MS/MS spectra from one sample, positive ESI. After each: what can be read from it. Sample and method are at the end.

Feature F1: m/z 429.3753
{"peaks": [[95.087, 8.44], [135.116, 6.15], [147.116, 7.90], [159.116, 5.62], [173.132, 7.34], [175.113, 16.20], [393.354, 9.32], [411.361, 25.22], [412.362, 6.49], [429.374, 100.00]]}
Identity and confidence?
Ion formula C29H49O2+; adduct and structure open. Class: Prenol lipids. This scan alone may not settle the call. Estimated probability 0.96. RT = 9.9 min.
Peaks:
  135.116 C10H15+
  147.116 C11H15+
  159.116 C12H15+
  173.132 C13H17+
  175.113 C12H15O+
  393.354 C29H45+ loss of 2 H2O
  411.361 C29H47O+ loss of H2O
  429.374 C29H49O2+ (precursor)
Structure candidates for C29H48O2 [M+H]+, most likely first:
  Cc1c(C)c2c(c(C)c1O)CCC(C)(C=CCC(C)CCCC(C)CCCC(C)C)O2, p=0.23
  none of these, p=0.77

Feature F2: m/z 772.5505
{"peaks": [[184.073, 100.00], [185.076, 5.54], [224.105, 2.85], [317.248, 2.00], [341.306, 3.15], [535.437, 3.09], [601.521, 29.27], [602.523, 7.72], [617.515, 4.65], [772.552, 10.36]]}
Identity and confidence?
Probably PC 34:3;O, C42H78NO9P, as [M+H]+. Estimated probability 0.82. RT = 10.1 min.
Peaks:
  601.521 C39H69O4+
  617.515 C39H69O5+
  772.552 C42H79NO9P+ (precursor)

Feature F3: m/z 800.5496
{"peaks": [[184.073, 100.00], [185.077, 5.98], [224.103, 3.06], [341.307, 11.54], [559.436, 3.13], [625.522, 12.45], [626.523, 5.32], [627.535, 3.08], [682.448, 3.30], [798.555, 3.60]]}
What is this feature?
Ion formula probably C43H79NO10P+. Estimated probability 0.59. RT = 10.1 min.
Peaks:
  625.522 C41H69O4+

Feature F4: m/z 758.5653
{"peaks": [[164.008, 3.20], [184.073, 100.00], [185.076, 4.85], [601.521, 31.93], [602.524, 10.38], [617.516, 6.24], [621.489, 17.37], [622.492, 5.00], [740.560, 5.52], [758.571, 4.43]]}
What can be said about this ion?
C42H81NO8P+; most likely C42H80NO8P as [M+H]+. No structure assigned. Class: Glycerophospholipids. Estimated probability 0.76. RT = 10.1 min.
Peaks:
  601.521 C39H69O4+
  617.516 C39H69O5+
  740.560 C42H79NO7P+ loss of H2O
  758.571 C42H81NO8P+ (precursor)

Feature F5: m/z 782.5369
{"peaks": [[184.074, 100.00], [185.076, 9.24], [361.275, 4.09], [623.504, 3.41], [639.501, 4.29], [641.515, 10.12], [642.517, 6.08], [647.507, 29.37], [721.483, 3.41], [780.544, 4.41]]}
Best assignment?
Ion formula probably C43H77NO9P+. Estimated probability 0.74. RT = 10.3 min.
Peaks:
  361.275 C23H37O3+
  639.501 C41H67O5+
  641.515 C41H69O5+
  642.517 C37H73NO5P+

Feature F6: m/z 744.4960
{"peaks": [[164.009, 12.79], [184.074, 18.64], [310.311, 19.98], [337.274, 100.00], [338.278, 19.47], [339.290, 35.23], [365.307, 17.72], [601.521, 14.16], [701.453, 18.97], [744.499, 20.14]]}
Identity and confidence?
Ion formula probably C41H72NNaO7P+. Another ion of the same compound would help confirm this. Estimated probability 0.86. RT = 10.5 min.
Peaks:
  310.311 C20H40NO+
  337.274 C21H37O3+
  339.290 C21H39O3+
  701.453 C39H67NaO7P+ loss of C2H5N
  744.499 C41H72NNaO7P+ (precursor)

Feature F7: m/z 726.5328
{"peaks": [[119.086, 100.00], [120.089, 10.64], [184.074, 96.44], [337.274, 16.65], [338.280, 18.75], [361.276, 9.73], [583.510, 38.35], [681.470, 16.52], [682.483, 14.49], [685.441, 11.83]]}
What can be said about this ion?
Precursor loses C2H7N to 681.470. Fragments with one fitting formula: 119.086 C9H11+. Formula candidates: C44H72NO7+, score 0.24. RT = 10.8 min

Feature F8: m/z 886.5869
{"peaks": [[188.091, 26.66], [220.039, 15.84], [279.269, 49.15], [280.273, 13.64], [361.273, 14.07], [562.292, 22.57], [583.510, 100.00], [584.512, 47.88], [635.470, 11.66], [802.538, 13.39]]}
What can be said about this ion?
Tentatively CCCCCC=CCC=CCC=CCC=CCCCC(=O)OC(COC=CCCCCCCCCCCCCCC)COP(=O)(O)OCCNCC1(O)OCC(O)C(O)C1O or a related isomer (C47H84NO12P, [M+H]+). Estimated probability 0.67. RT = 10.8 min.
Peaks:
  188.091 C8H14NO4+
  279.269 C19H35O+
  361.273 C23H37O3+
  583.510 C39H67O3+
  802.538 C46H77NO8P+ loss of CH8O4
Structure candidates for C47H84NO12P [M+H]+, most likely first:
  CCCCCC=CCC=CCC=CCC=CCCCC(=O)OC(COC=CCCCCCCCCCCCCCC)COP(=O)(O)OCCNCC1(O)OCC(O)C(O)C1O, p=0.67
  none of these, p=0.33

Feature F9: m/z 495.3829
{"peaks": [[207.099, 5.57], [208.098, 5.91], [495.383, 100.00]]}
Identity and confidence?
Ion formula C31H52NaO3+; adduct and structure open. Another ion of the same compound would help confirm this. RT = 11.4 min

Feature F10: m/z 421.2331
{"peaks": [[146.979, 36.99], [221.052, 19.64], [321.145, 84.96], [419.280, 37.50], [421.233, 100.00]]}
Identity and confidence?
Tentatively Tri(butoxyethyl)phosphate, CCCCOCCOP(=O)(OCCOCCCC)OCCOCCCC (C18H39O7P, [M+Na]+). RT = 11.9 min

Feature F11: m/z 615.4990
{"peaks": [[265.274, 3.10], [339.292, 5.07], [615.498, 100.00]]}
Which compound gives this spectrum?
Ion formula probably C39H67O5+. Another ion of the same compound would help confirm this. RT = 12.0 min

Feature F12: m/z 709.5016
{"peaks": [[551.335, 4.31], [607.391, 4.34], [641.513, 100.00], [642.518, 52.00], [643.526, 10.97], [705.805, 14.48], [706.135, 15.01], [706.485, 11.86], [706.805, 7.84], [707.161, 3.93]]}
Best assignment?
Ion formula probably C42H70NaO7+. Another ion of the same compound would help confirm this. Estimated probability 0.72. RT = 12.1 min.
Peaks:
  551.335 C32H48NaO6+
  607.391 C36H56NaO6+

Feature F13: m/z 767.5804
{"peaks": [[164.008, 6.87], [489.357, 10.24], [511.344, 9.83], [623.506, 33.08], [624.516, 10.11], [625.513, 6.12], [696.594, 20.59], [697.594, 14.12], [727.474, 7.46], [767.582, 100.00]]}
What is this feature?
No confident match or formula. RT = 12.5 min

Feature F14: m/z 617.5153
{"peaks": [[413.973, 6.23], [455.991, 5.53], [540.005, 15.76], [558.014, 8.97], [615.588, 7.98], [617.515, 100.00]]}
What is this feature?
Ion formula probably C39H69O5+. RT = 12.6 min

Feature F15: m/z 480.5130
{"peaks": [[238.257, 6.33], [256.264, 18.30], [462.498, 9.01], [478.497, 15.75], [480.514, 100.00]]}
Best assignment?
Ion formula probably C32H66NO+. RT = 12.7 min

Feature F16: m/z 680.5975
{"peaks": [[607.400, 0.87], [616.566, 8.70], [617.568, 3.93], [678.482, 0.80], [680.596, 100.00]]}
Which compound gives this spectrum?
Probably Cer 43:4;O2, C43H79NO3, as [M+Na]+. Another ion of the same compound would help confirm this. Estimated probability 0.89. RT = 13.0 min

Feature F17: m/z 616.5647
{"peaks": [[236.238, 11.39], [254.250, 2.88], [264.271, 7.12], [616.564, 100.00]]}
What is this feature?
Tentatively the lipid Cer 40:4;O2 (C40H73NO3, [M+H]+). This scan alone may not settle the call. Estimated probability 0.60. RT = 13.0 min.
Peaks:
  236.238 C16H30N+
  616.564 C40H74NO3+ (precursor)

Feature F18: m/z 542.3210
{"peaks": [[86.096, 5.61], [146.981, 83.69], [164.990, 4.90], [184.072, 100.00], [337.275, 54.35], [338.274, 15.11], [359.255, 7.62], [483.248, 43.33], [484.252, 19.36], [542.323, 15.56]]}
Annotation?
Ion formula probably C26H50NNaO7P+. Estimated probability 0.87. RT = 13.2 min.
Peaks:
  86.096 C5H12N+
  146.981 C2H5NaO4P+
  337.275 C21H37O3+
  483.248 C23H41NaO7P+ loss of C3H9N
  542.323 C26H50NNaO7P+ (precursor)

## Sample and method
Source given for the study: food metagenome
Instrument: maXis
This injection: material: small trout 14
Title: GFOP - subsets - Qemistree
